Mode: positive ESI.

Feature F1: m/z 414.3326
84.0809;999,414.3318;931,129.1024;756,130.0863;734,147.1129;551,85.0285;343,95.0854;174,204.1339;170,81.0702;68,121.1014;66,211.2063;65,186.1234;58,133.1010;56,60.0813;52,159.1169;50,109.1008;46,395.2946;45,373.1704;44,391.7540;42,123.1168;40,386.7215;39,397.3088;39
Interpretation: Ion C22H44N3O4+, likely [M+H]+ of C22H43N3O4; structure open. Class: Carboxylic acids and derivatives. This scan alone may not settle the call. Confidence 0.90. Eluted at 5.3 min.
Fragment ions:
- m/z 60.0813 C3H10N+
- m/z 81.0702 C6H9+
- m/z 84.0809 C5H10N+
- m/z 85.0285 C4H5O2+
- m/z 95.0854 C7H11+
- m/z 109.1008 C8H13+
- m/z 121.1014 C9H13+
- m/z 123.1168 C9H15+
- m/z 129.1024 C6H13N2O+
- m/z 130.0863 C6H12NO2+
- m/z 133.1010 C10H13+
- m/z 147.1129 C6H15N2O2+
- m/z 159.1169 C12H15+
- m/z 186.1234 C8H16N3O2+
- m/z 204.1339 C8H18N3O3+
- m/z 211.2063 C14H27O+
- m/z 414.3318 precursor
Chance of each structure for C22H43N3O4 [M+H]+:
- 19% CCCCCCCCCCCCCC(=O)NCC(=O)NC(CCCCN)C(=O)O (in silico)
- 81% none of these

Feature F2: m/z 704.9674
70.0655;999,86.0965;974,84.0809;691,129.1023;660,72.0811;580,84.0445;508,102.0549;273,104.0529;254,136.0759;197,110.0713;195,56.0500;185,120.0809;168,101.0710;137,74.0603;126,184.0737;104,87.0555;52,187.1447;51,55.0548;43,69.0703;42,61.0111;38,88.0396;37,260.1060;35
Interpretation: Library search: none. No confident formula. Fragments with one fitting formula: 136.0759 C8H10NO+, 129.1023 C6H13N2O+, 120.0809 C8H10N+, 110.0713 C5H8N3+, 102.0549 C4H8NO2+, 101.0710 C4H9N2O+, 87.0555 C3H7N2O+, 86.0965 C5H12N+, 84.0809 C5H10N+, 84.0445 C4H6NO+, 74.0603 C3H8NO+, 72.0811 C4H10N+, 70.0655 C4H8N+, 56.0500 C3H6N+. Often a marker: 136.0759 (tyrosine immonium), 120.0809 (phenylalanine immonium), 110.0713 (histidine immonium); isomers are possible. Eluted at 5.0 min.

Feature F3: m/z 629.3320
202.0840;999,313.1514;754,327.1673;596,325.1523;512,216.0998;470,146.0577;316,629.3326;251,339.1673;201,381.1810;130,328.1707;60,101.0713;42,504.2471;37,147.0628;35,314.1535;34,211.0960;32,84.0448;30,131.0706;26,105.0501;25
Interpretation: Ion C34H46N4NaO6+, likely [M+Na]+ of C34H46N4O6; structure open. Class: Tetrapyrroles and derivatives. Confidence 0.76. Eluted at 5.3 min.
Fragment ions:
- m/z 101.0713 C4H9N2O+
- m/z 146.0577 C7H9NNaO+
- m/z 202.0840 C10H13NNaO2+
- m/z 216.0998 C11H15NNaO2+
- m/z 629.3326 precursor
Chance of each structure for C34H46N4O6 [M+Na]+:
- 16% CCC1=C(C)C(C(C)c2[nH]c(Cc3[nH]c(CC4NC(=O)C(C)=C4CC)c(C)c3CCC(=O)O)c(CCC(=O)O)c2C)NC1=O
- 84% none of these

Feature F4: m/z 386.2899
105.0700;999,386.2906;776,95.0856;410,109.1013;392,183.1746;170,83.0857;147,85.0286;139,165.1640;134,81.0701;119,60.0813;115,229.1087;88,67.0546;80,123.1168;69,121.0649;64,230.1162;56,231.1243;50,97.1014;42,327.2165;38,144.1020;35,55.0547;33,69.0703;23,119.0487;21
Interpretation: A weak lead: CAR 14:1;O, C21H39NO5, [M+H]+. Confidence 0.52. Eluted at 5.1 min.
Fragment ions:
- m/z 60.0813 C3H10N+
- m/z 67.0546 C5H7+
- m/z 81.0701 C6H9+
- m/z 83.0857 C6H11+
- m/z 85.0286 C4H5O2+
- m/z 95.0856 C7H11+
- m/z 97.1014 C7H13+
- m/z 105.0700 C8H9+
- m/z 109.1013 C8H13+
- m/z 121.0649 C8H9O+
- m/z 123.1168 C9H15+
- m/z 165.1640 C12H21+
- m/z 183.1746 C12H23O+
- m/z 386.2906 precursor

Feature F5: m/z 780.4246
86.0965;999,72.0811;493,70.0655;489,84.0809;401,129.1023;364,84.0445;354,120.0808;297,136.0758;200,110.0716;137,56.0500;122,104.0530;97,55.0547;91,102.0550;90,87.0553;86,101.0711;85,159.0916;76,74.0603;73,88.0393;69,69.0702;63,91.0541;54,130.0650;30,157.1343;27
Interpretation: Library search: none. No confident formula. Fragments with one fitting formula: 159.0916 C10H11N2+, 136.0758 C8H10NO+, 129.1023 C6H13N2O+, 120.0808 C8H10N+, 102.0550 C4H8NO2+, 101.0711 C4H9N2O+, 91.0541 C7H7+, 88.0393 C3H6NO2+, 87.0553 C3H7N2O+, 86.0965 C5H12N+, 84.0809 C5H10N+, 84.0445 C4H6NO+, 74.0603 C3H8NO+, 72.0811 C4H10N+, 70.0655 C4H8N+, 69.0702 C5H9+, 56.0500 C3H6N+, 55.0547 C4H7+. Often a marker: 136.0758 (tyrosine immonium), 120.0808 (phenylalanine immonium), 86.0965 (leucine or isoleucine immonium); isomers are possible. Eluted at 4.7 min.

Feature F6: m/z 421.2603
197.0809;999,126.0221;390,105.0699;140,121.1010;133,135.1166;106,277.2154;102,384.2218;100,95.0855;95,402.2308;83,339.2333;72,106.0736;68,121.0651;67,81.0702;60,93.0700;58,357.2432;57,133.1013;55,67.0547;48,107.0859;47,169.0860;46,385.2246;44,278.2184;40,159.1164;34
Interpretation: Ion formula probably C24H37O6+. This scan alone may not settle the call. Confidence 0.52. Eluted at 5.0 min.
Fragment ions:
- m/z 67.0547 C5H7+
- m/z 81.0702 C6H9+
- m/z 93.0700 C7H9+
- m/z 95.0855 C7H11+
- m/z 105.0699 C8H9+
- m/z 107.0859 C8H11+
- m/z 121.0651 C8H9O+
- m/z 121.1010 C9H13+
- m/z 133.1013 C10H13+
- m/z 135.1166 C10H15+
- m/z 169.0860 C9H13O3+
- m/z 197.0809 C10H13O4+
- m/z 277.2154 C18H29O2+
- m/z 339.2333 C23H31O2+ (CH6O4 lost)
- m/z 357.2432 C23H33O3+ (CH2O2 + H2O lost)

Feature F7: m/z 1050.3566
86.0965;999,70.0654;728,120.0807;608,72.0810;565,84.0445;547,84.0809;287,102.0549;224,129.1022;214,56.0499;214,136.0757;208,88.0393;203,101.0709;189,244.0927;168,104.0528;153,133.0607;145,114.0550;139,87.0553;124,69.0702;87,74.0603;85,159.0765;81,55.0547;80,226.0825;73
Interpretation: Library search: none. No confident formula. Fragments with one fitting formula: 159.0765 C6H11N2O3+, 136.0757 C8H10NO+, 129.1022 C6H13N2O+, 120.0807 C8H10N+, 114.0550 C5H8NO2+, 102.0549 C4H8NO2+, 101.0709 C4H9N2O+, 88.0393 C3H6NO2+, 87.0553 C3H7N2O+, 86.0965 C5H12N+, 84.0809 C5H10N+, 84.0445 C4H6NO+, 74.0603 C3H8NO+, 72.0810 C4H10N+, 70.0654 C4H8N+, 69.0702 C5H9+, 56.0499 C3H6N+, 55.0547 C4H7+. Often a marker: 136.0757 (tyrosine immonium), 120.0807 (phenylalanine immonium), 86.0965 (leucine or isoleucine immonium); isomers are possible. Eluted at 4.7 min.

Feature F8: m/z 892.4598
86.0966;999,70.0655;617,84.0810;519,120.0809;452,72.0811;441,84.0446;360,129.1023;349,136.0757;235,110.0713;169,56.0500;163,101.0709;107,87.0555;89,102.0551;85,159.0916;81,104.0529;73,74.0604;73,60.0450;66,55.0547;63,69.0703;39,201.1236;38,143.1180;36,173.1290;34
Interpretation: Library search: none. No confident formula. Fragments with one fitting formula: 159.0916 C10H11N2+, 136.0757 C8H10NO+, 129.1023 C6H13N2O+, 120.0809 C8H10N+, 110.0713 C5H8N3+, 102.0551 C4H8NO2+, 101.0709 C4H9N2O+, 87.0555 C3H7N2O+, 86.0966 C5H12N+, 84.0810 C5H10N+, 84.0446 C4H6NO+, 74.0604 C3H8NO+, 72.0811 C4H10N+, 70.0655 C4H8N+, 60.0450 C2H6NO+, 56.0500 C3H6N+, 55.0547 C4H7+. Often a marker: 136.0757 (tyrosine immonium), 120.0809 (phenylalanine immonium), 110.0713 (histidine immonium); isomers are possible. Eluted at 5.1 min.

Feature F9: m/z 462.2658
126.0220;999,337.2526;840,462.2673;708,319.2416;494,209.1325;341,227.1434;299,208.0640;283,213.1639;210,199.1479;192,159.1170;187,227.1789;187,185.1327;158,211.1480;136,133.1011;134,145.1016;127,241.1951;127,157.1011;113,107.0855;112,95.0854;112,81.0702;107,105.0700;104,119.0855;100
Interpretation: Ion formula probably C26H40NO4S+. Confidence 0.64. Eluted at 4.7 min.
Fragment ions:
- m/z 81.0702 C6H9+
- m/z 95.0854 C7H11+
- m/z 105.0700 C8H9+
- m/z 107.0855 C8H11+
- m/z 119.0855 C9H11+
- m/z 126.0220 C2H8NO3S+
- m/z 133.1011 C10H13+
- m/z 145.1016 C11H13+
- m/z 157.1011 C12H13+
- m/z 159.1170 C12H15+
- m/z 185.1327 C14H17+
- m/z 199.1479 C15H19+
- m/z 208.0640 C7H14NO4S+
- m/z 209.1325 C16H17+
- m/z 211.1480 C16H19+
- m/z 213.1639 C16H21+
- m/z 227.1434 C16H19O+
- m/z 227.1789 C17H23+
- m/z 241.1951 C18H25+
- m/z 319.2416 C24H31+
- m/z 337.2526 C24H33O+
- m/z 462.2673 precursor

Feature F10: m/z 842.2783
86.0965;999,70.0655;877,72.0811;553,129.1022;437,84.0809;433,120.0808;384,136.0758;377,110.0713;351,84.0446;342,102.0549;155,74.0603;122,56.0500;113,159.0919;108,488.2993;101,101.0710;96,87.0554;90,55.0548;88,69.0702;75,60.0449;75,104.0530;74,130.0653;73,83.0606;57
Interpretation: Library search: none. No confident formula. Fragments with one fitting formula: 159.0919 C10H11N2+, 136.0758 C8H10NO+, 130.0653 C9H8N+, 129.1022 C6H13N2O+, 120.0808 C8H10N+, 110.0713 C5H8N3+, 102.0549 C4H8NO2+, 101.0710 C4H9N2O+, 87.0554 C3H7N2O+, 86.0965 C5H12N+, 84.0809 C5H10N+, 84.0446 C4H6NO+, 83.0606 C4H7N2+, 74.0603 C3H8NO+, 72.0811 C4H10N+, 70.0655 C4H8N+, 69.0702 C5H9+, 60.0449 C2H6NO+, 56.0500 C3H6N+, 55.0548 C4H7+. Often a marker: 136.0758 (tyrosine immonium), 120.0808 (phenylalanine immonium), 110.0713 (histidine immonium); isomers are possible. Eluted at 4.5 min.

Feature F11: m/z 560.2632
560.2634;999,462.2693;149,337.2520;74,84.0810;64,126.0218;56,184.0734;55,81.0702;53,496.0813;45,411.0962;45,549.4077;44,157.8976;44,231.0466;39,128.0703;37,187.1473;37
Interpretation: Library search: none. No confident formula. Fragments with one fitting formula: 84.0810 C5H10N+, 81.0702 C6H9+. Often a marker: 84.0810 (lysine or pipecolate immonium); isomers are possible. Eluted at 4.8 min.

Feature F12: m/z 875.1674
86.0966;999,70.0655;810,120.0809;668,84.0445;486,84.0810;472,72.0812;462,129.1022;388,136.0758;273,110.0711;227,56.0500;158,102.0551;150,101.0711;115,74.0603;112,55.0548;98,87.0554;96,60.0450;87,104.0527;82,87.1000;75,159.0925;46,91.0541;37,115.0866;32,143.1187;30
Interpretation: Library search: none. No confident formula. Fragments with one fitting formula: 136.0758 C8H10NO+, 129.1022 C6H13N2O+, 120.0809 C8H10N+, 110.0711 C5H8N3+, 102.0551 C4H8NO2+, 101.0711 C4H9N2O+, 87.0554 C3H7N2O+, 86.0966 C5H12N+, 84.0810 C5H10N+, 84.0445 C4H6NO+, 74.0603 C3H8NO+, 72.0812 C4H10N+, 70.0655 C4H8N+, 60.0450 C2H6NO+, 56.0500 C3H6N+, 55.0548 C4H7+. Often a marker: 136.0758 (tyrosine immonium), 120.0809 (phenylalanine immonium), 110.0711 (histidine immonium); isomers are possible. Eluted at 5.1 min.

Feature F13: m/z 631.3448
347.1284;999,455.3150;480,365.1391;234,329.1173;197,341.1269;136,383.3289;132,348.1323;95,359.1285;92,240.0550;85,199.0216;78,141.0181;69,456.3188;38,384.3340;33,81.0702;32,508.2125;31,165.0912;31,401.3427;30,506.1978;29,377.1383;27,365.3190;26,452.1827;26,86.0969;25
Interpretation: Ion formula probably C33H52NaO10+. Confidence 0.80. Eluted at 5.0 min.
Fragment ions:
- m/z 141.0181 C6H5O4+
- m/z 199.0216 C6H8NaO6+
- m/z 329.1173 C22H17O3+
- m/z 347.1284 C22H19O4+
- m/z 383.3289 C25H44NaO+

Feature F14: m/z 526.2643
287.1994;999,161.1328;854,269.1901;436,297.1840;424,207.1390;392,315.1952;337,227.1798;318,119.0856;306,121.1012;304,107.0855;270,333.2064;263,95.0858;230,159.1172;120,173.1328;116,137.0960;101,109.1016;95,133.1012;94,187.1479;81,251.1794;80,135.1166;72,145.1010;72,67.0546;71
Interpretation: Ion C26H40NO10+, likely [M+NH4]+ of C26H36O10; structure open. Confidence 0.89. Eluted at 4.9 min.
Fragment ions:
- m/z 67.0546 C5H7+
- m/z 95.0858 C7H11+
- m/z 107.0855 C8H11+
- m/z 109.1016 C8H13+
- m/z 119.0856 C9H11+
- m/z 121.1012 C9H13+
- m/z 133.1012 C10H13+
- m/z 135.1166 C10H15+
- m/z 137.0960 C9H13O+
- m/z 145.1010 C11H13+
- m/z 159.1172 C12H15+
- m/z 161.1328 C12H17+
- m/z 173.1328 C13H17+
- m/z 187.1479 C14H19+
- m/z 207.1390 C13H19O2+
- m/z 227.1798 C17H23+
- m/z 251.1794 C19H23+
- m/z 269.1901 C19H25O+
- m/z 287.1994 C19H27O2+
- m/z 297.1840 C20H25O2+
- m/z 315.1952 C20H27O3+
- m/z 333.2064 C20H29O4+

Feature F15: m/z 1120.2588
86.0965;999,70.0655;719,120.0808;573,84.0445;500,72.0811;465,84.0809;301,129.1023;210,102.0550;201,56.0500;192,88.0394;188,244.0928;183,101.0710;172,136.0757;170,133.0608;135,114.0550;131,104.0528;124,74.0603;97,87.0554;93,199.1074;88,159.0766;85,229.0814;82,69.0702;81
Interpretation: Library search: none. No confident formula. Fragments with one fitting formula: 159.0766 C6H11N2O3+, 136.0757 C8H10NO+, 129.1023 C6H13N2O+, 120.0808 C8H10N+, 114.0550 C5H8NO2+, 102.0550 C4H8NO2+, 101.0710 C4H9N2O+, 88.0394 C3H6NO2+, 87.0554 C3H7N2O+, 86.0965 C5H12N+, 84.0809 C5H10N+, 84.0445 C4H6NO+, 74.0603 C3H8NO+, 72.0811 C4H10N+, 70.0655 C4H8N+, 69.0702 C5H9+, 56.0500 C3H6N+. Often a marker: 136.0757 (tyrosine immonium), 120.0808 (phenylalanine immonium), 86.0965 (leucine or isoleucine immonium); isomers are possible. Eluted at 4.8 min.

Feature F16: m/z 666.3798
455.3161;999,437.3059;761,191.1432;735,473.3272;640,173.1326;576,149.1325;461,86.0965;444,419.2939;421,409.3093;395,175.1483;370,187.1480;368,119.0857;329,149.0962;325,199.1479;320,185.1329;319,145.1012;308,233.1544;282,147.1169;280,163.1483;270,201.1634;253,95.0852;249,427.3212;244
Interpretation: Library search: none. Formula candidates: C42H52NO6+ 0.13. Fragments with one fitting formula: 173.1326 C13H17+, 163.1483 C12H19+, 149.1325 C11H17+, 149.0962 C10H13O+, 147.1169 C11H15+, 145.1012 C11H13+, 119.0857 C9H11+, 95.0852 C7H11+, 86.0965 C5H12N+. Often a marker: 86.0965 (leucine or isoleucine immonium); isomers are possible. Eluted at 4.6 min.

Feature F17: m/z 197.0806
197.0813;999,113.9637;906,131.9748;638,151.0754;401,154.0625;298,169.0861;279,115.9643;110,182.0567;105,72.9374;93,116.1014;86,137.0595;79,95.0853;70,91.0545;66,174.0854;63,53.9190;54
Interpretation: Ion C10H13O4+, likely [M+H]+ of C10H12O4; structure open. Eluted at 4.9 min.

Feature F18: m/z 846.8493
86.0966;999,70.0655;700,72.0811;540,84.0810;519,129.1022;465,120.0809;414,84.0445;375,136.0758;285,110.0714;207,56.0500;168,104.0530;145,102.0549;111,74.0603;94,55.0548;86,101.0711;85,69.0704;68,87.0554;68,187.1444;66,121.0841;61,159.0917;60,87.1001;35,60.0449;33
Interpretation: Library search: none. No confident formula. Fragments with one fitting formula: 159.0917 C10H11N2+, 136.0758 C8H10NO+, 129.1022 C6H13N2O+, 120.0809 C8H10N+, 110.0714 C5H8N3+, 102.0549 C4H8NO2+, 101.0711 C4H9N2O+, 87.0554 C3H7N2O+, 86.0966 C5H12N+, 84.0810 C5H10N+, 84.0445 C4H6NO+, 74.0603 C3H8NO+, 72.0811 C4H10N+, 70.0655 C4H8N+, 69.0704 C5H9+, 56.0500 C3H6N+, 55.0548 C4H7+. Often a marker: 136.0758 (tyrosine immonium), 120.0809 (phenylalanine immonium), 110.0714 (histidine immonium); isomers are possible. Eluted at 5.1 min.

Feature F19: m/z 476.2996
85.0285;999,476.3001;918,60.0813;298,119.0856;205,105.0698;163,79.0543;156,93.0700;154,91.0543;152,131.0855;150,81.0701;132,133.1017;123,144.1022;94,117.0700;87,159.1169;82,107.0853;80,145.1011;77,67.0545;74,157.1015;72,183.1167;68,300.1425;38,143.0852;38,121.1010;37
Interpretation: A weak lead: CAR 20:6;O2, C27H41NO6, [M+H]+. Confidence 0.70. Eluted at 4.9 min.
Fragment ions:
- m/z 60.0813 C3H10N+
- m/z 67.0545 C5H7+
- m/z 79.0543 C6H7+
- m/z 81.0701 C6H9+
- m/z 85.0285 C4H5O2+
- m/z 91.0543 C7H7+
- m/z 93.0700 C7H9+
- m/z 105.0698 C8H9+
- m/z 107.0853 C8H11+
- m/z 117.0700 C9H9+
- m/z 119.0856 C9H11+
- m/z 131.0855 C10H11+
- m/z 133.1017 C10H13+
- m/z 144.1022 C7H14NO2+
- m/z 145.1011 C11H13+
- m/z 157.1015 C12H13+
- m/z 159.1169 C12H15+
- m/z 183.1167 C14H15+
- m/z 476.3001 precursor

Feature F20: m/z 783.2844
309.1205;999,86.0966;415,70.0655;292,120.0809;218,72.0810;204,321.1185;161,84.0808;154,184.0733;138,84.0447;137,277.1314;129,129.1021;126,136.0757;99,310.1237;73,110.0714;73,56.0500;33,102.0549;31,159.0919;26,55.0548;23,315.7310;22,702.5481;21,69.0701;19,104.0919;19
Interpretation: Tentatively Bilirubin glucuronide, C=CC1=C(C)C(=Cc2[nH]c(Cc3[nH]c(C=C4NC(=O)C(C)=C4C=C)c(C)c3CCC(=O)O)c(CCC(=O)OC3OC(C(=O)O)C(O)C(O)C3O)c2C)NC1=O or a related isomer (C39H44N4O12, [M+Na]+). Class: Tetrapyrroles and derivatives. Another ion of the same compound would help confirm this. Confidence 0.51. Eluted at 5.2 min.
Fragment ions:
- m/z 70.0655 C4H8N+
- m/z 72.0810 C4H10N+
- m/z 84.0447 C4H6NO+
- m/z 84.0808 C5H10N+
- m/z 86.0966 C5H12N+
- m/z 110.0714 C5H8N3+
- m/z 120.0809 C8H10N+
- m/z 129.1021 C6H13N2O+
- m/z 136.0757 C8H10NO+
- m/z 184.0733 C10H11NNaO+
- m/z 277.1314 C16H18N2NaO+

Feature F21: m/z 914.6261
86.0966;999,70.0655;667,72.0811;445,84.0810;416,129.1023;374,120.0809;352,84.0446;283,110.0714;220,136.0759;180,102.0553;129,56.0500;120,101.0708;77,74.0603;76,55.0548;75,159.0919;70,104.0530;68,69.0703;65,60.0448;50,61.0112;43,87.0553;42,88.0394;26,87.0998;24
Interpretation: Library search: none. No confident formula. Fragments with one fitting formula: 159.0919 C10H11N2+, 136.0759 C8H10NO+, 129.1023 C6H13N2O+, 120.0809 C8H10N+, 110.0714 C5H8N3+, 102.0553 C4H8NO2+, 101.0708 C4H9N2O+, 86.0966 C5H12N+, 84.0810 C5H10N+, 84.0446 C4H6NO+, 74.0603 C3H8NO+, 72.0811 C4H10N+, 70.0655 C4H8N+, 69.0703 C5H9+, 56.0500 C3H6N+, 55.0548 C4H7+. Often a marker: 136.0759 (tyrosine immonium), 120.0809 (phenylalanine immonium), 110.0714 (histidine immonium); isomers are possible. Eluted at 5.0 min.

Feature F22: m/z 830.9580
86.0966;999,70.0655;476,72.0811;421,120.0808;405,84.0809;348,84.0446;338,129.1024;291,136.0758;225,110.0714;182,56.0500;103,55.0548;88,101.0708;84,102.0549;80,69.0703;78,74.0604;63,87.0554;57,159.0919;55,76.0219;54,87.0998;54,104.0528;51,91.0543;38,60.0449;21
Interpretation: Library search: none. No confident formula. Fragments with one fitting formula: 159.0919 C10H11N2+, 136.0758 C8H10NO+, 129.1024 C6H13N2O+, 120.0808 C8H10N+, 110.0714 C5H8N3+, 102.0549 C4H8NO2+, 101.0708 C4H9N2O+, 87.0554 C3H7N2O+, 86.0966 C5H12N+, 84.0809 C5H10N+, 84.0446 C4H6NO+, 74.0604 C3H8NO+, 72.0811 C4H10N+, 70.0655 C4H8N+, 69.0703 C5H9+, 56.0500 C3H6N+, 55.0548 C4H7+. Often a marker: 136.0758 (tyrosine immonium), 120.0808 (phenylalanine immonium), 110.0714 (histidine immonium); isomers are possible. Eluted at 5.0 min.
